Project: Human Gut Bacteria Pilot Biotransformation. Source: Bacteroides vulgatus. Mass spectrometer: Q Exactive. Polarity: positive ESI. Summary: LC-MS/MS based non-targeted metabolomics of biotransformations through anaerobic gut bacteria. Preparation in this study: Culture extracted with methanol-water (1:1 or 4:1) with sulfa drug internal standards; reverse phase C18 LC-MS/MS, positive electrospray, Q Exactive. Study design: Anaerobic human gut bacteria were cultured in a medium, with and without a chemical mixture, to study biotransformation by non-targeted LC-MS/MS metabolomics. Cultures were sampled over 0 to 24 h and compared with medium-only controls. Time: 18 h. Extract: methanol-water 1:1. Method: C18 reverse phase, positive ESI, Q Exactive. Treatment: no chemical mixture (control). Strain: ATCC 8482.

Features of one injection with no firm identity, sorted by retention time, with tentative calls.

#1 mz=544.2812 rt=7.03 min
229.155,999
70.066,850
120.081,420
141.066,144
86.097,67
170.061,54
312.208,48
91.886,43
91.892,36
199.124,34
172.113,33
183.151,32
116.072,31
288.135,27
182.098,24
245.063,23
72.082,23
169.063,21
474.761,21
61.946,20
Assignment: Likely formula C27H37N5O7 ([M+H]+, ion C27H38N5O7+). Likely class: Polypeptides.
Peak assignments: 70.066 C4H8N+; 86.097 C5H12N+; 120.081 C8H10N+; 141.066 C6H9N2O2+; 170.061 C11H8NO+; 229.155 C11H21N2O3+; 312.208 C19H26N3O+

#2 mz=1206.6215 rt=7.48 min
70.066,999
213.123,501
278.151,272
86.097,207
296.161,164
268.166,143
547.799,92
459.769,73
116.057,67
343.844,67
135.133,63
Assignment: Fragments with one fitting formula: 86.097 C5H12N+, 70.066 C4H8N+.

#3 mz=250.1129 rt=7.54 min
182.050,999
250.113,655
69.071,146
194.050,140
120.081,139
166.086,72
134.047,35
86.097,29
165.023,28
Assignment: Tentatively N-(3-methylbut-2-enyl)-2-methylsulfanyl-7H-purin-6-amine, CSc1nc(NCC=C(C)C)c2[nH]cnc2n1 (C11H15N5S, [M+H]+).
Peak assignments: 69.071 C5H9+; 120.081 C8H10N+; 182.050 C6H8N5S+ (C5H8 lost); 194.050 C7H8N5S+ (C4H8 lost); 250.113 C11H16N5S+ precursor
Chance of each structure for C11H15N5S [M+H]+: N-(3-methylbut-2-enyl)-2-methylsulfanyl-7H-purin-6-amine, CSc1nc(NCC=C(C)C)c2[nH]cnc2n1 0.60; something else 0.40
